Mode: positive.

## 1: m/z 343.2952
240.2313:100[C15H30NO+] 177.0098:15 145.0766:12 312.9623:11 219.0430:10 240.1422:10 303.0732:10 236.8690:10 278.8621:10 162.9179:10 293.9530:10 241.2213:9 341.2598:9 214.9575:8
Assignment: Tentative composition C19H39N2O3+. Likely class: Carboxylic acids and derivatives. Confidence 0.88. Elutes at 4.5 min.

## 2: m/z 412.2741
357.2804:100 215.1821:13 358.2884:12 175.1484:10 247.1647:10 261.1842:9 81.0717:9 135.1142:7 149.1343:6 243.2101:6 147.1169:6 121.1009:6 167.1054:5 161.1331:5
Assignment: By mass alone: 147.1169 C11H15+, 121.1009 C9H13+. Elutes at 5.9 min.

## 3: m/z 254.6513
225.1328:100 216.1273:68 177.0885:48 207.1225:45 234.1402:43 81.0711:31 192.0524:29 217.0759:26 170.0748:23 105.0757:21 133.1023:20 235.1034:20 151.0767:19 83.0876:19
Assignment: Unassigned. Elutes at 6.0 min.

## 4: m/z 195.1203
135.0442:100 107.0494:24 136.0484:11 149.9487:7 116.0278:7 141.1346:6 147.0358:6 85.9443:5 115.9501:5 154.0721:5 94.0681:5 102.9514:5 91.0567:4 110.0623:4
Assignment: Tentative composition C11H16NO2+. The selected precursor is its M+1 isotope peak. Confidence 0.77. Elutes at 5.3 min.

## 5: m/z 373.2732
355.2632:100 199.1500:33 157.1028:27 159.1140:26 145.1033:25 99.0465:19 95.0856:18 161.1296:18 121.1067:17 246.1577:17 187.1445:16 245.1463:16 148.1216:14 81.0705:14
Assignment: Ion formula C24H37O3+; adduct and structure open. Much of the strong signal is not assigned to this ion. Elutes at 5.6 min.

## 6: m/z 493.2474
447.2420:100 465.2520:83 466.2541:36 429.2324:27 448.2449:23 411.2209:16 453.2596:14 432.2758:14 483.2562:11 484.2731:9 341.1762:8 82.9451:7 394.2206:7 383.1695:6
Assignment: Tentative composition C27H33N4O5+. A better scan would help confirm this. Elutes at 4.9 min.

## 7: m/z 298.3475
298.3469:100[C20H44N+ (precursor)] 186.2213:80[C12H28N+] 187.2313:9 102.1287:6[C6H16N+] 184.2074:5 98.0589:5 206.9278:4 255.2898:4 211.0336:3 256.9115:3 95.0869:3 153.0690:3 146.0938:3 182.1281:3
Assignment: Ion formula C20H44N+; adduct and structure open. A better scan would help confirm this. Confidence 0.96. Elutes at 5.8 min.

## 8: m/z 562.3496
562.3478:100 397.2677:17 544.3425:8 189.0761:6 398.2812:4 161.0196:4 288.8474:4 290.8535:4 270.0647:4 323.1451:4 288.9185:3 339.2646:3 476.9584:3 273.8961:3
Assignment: Ion formula C33H49NNaO5+; adduct and structure open. A better scan would help confirm this. Elutes at 6.2 min.

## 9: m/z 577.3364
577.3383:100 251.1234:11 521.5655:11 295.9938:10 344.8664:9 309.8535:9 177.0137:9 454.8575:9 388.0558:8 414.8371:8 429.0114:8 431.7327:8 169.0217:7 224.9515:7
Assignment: Tentative composition C30H50NaO9+. Another ion of the same compound would help confirm this. Elutes at 4.7 min.

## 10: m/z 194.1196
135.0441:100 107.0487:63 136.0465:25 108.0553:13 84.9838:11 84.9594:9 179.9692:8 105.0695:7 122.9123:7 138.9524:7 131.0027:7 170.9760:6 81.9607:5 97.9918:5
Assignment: No confident match or formula. Elutes at 4.8 min.

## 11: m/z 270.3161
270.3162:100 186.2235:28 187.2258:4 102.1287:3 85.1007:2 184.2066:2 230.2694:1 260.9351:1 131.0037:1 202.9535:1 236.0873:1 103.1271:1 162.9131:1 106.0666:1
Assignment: Ion formula C18H40N+; adduct and structure open. A better scan would help confirm this. Elutes at 5.4 min.

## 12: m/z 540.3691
166.0858:100[C9H12NO2+] 339.2690:48[C24H35O+] 120.0808:45[C8H10N+] 200.9534:29 504.3482:28[C33H46NO3+ (2 H2O lost)] 321.2553:25 322.2612:19 187.1494:16 121.0841:13 227.1827:13 248.1255:11 241.1943:11[C18H25+] 149.0586:10 297.2237:10
Assignment: Likely Phenylalanine conjugated chenodeoxycholic acid, CC(CCC(=O)NC(Cc1ccccc1)C(=O)O)C1CCC2C3C(O)CC4CC(O)CCC4(C)C3CCC12C or a close isomer (C33H49NO5, [M+H]+). Confidence 0.74. Elutes at 6.2 min.
Ranked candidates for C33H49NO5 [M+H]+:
0.23 Phenylalanine conjugated chenodeoxycholic acid, CC(CCC(=O)NC(Cc1ccccc1)C(=O)O)C1CCC2C3C(O)CC4CC(O)CCC4(C)C3CCC12C
0.06 Phe-DCA, CC(CCC(=O)NC(Cc1ccccc1)C(=O)O)C1CCC2C3CCC4CC(O)CCC4(C)C3CC(O)C12C
0.05 COC(=O)C(NC(=O)CCC(C)C1CCC2C3CCC4CC(O)CCC4(C)C3CC(O)C12C)c1ccccc1
0.66 other

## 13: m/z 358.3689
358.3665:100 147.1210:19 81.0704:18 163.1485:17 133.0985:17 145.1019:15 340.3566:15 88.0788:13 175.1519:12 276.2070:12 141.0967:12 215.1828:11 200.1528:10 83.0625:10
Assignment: Tentative composition C22H48NO2+. Elutes at 6.3 min.

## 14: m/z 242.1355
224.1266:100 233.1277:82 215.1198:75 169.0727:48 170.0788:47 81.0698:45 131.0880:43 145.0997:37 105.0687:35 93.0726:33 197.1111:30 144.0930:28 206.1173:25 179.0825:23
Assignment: No confident match or formula. Elutes at 4.8 min.

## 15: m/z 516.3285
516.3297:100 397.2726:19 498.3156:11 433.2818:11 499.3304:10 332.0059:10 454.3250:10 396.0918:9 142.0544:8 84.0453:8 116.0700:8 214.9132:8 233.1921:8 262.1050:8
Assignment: Ion formula C28H47NNaO6+; adduct and structure open. A better scan would help confirm this. Elutes at 5.0 min.

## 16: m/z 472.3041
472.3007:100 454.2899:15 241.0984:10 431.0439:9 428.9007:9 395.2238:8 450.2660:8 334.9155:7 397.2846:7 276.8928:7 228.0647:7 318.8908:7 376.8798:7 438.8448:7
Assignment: Ion formula C26H43NNaO5+; adduct and structure open. A better scan would help confirm this. Elutes at 5.1 min.

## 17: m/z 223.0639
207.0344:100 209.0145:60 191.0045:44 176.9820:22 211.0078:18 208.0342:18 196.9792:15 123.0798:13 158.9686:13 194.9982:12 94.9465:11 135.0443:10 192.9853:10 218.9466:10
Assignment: Tentative composition C9H19S3+. A better scan would help confirm this. Much of the strong signal is not assigned to this ion. Elutes at 4.5 min.

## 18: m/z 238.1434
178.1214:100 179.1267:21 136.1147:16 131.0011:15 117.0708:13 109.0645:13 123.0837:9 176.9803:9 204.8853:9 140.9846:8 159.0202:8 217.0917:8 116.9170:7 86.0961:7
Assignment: Ion formula C13H20NO3+; adduct and structure open. A better scan would help confirm this. Elutes at 4.5 min.

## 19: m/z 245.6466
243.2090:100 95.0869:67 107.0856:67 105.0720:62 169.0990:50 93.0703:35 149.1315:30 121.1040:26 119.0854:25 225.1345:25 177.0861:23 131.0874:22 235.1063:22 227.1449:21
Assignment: Unknown. Elutes at 5.9 min.

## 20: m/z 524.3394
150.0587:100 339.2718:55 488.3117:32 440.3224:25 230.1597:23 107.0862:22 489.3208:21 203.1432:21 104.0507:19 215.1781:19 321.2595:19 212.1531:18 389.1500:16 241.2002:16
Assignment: Tentatively Met-DCA, CSCCC(NC(=O)CCC(C)C1CCC2C3CCC4CC(O)CCC4(C)C3CC(O)C12C)C(=O)O or a related isomer (C29H49NO5S, [M+H]+). Elutes at 5.8 min.

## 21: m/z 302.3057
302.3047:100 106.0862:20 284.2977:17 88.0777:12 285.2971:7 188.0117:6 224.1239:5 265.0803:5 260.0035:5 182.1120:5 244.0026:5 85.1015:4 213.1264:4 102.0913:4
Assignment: Ion formula C18H40NO2+; adduct and structure open. Elutes at 5.1 min.

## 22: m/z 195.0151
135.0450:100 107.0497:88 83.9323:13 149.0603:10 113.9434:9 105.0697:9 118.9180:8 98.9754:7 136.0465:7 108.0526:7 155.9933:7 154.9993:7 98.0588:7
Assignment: No annotation. Elutes at 4.7 min.

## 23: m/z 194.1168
107.0497:100[C7H7O+ (C4H9NO lost)] 135.0439:95[C8H7O2+ (C3H9N lost)] 194.1152:22[C11H16NO2+ (precursor)] 105.0508:12 94.0491:10 108.0556:10 113.0608:9 171.1161:9 144.0008:9 189.0383:9 149.0084:8 192.1033:8 83.0695:8 136.0509:8
Assignment: Tentative composition C11H16NO2+. A better scan would help confirm this. Confidence 0.90. Elutes at 5.0 min.

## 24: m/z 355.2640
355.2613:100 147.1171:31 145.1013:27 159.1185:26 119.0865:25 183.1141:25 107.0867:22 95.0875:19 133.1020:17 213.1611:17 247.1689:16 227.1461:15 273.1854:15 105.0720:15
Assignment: Ion formula C24H35O2+; adduct and structure open. Elutes at 4.8 min.

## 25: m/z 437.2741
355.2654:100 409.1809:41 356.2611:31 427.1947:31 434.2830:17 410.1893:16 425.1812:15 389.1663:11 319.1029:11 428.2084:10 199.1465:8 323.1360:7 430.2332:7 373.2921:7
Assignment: Tentative composition C25H41O4S+. A better scan would help confirm this. Much of the strong signal is not assigned to this ion. Elutes at 4.9 min.

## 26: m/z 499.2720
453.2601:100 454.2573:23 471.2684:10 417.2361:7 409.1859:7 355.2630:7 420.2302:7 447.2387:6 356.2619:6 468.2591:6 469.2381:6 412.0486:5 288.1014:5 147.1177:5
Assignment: Tentative composition C29H39O7+. A better scan would help confirm this. Elutes at 5.0 min.

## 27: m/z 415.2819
415.2822:100[C24H40NaO4+ (precursor)] 357.2762:19[C22H38NaO2+ (C2H2O2 lost)] 358.2825:8 413.2419:6 107.0862:4[C8H11+] 395.2235:4 175.1481:4[C13H19+] 235.1716:3 101.0595:3[C5H9O2+] 201.1622:3 339.2698:3[C24H35O+ (H5NaO3 lost)] 109.1013:3[C8H13+] 133.1021:3[C10H13+] 215.1813:3
Assignment: Tentatively Deoxycholic acid, CC(CCC(=O)O)C1CCC2C3CCC4CC(O)CCC4(C)C3CC(O)C12C or a related isomer (C24H40O4, [M+Na]+). Confidence 0.56. Elutes at 5.9 min.
Ranked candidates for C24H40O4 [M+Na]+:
0.09 Deoxycholic acid, CC(CCC(=O)O)C1CCC2C3CCC4CC(O)CCC4(C)C3CC(O)C12C
0.04 ChenoDeoxyCholic acid, CC(CCC(=O)O)C1CCC2C3C(O)CC4CC(O)CCC4(C)C3CCC12C
0.04 Hyodeoxycholic acid, CC(CCC(=O)O)C1CCC2C3CC(O)C4CC(O)CCC4(C)C3CCC12C
0.83 other

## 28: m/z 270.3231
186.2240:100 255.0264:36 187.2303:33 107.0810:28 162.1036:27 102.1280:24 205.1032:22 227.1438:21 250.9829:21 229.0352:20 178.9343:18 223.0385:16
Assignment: Unassigned. Elutes at 6.0 min.

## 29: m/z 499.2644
453.2592:100[C26H38NaO5+ (CH2O2 lost)] 454.2595:20 355.2605:12[C22H36NaO2+] 471.2733:11[C26H40NaO6+ (CO lost)] 472.2731:7 356.2697:6 435.2503:6[C26H36NaO4+ (CH2O2 + H2O lost)] 322.0849:4 443.2431:4[C26H35O6+ (CH5NaO lost)] 453.2134:4 183.1152:4 454.2048:3 454.3271:3 417.2338:3
Assignment: Tentative composition C27H40NaO7+. A better scan would help confirm this. Confidence 0.76. Elutes at 4.9 min.

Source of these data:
Species: Bifidobacterium breve
Mass spectrometer: maXis
This injection: strain: Bifidobacterium breve EX336960VC19; medium: reinforced clostridial medium with bile salts; time: 72 h anaerobic incubation; material: bacterial culture; extract: methanol; method: polar C18 reverse phase, positive ESI, maXis Q-ToF
Title: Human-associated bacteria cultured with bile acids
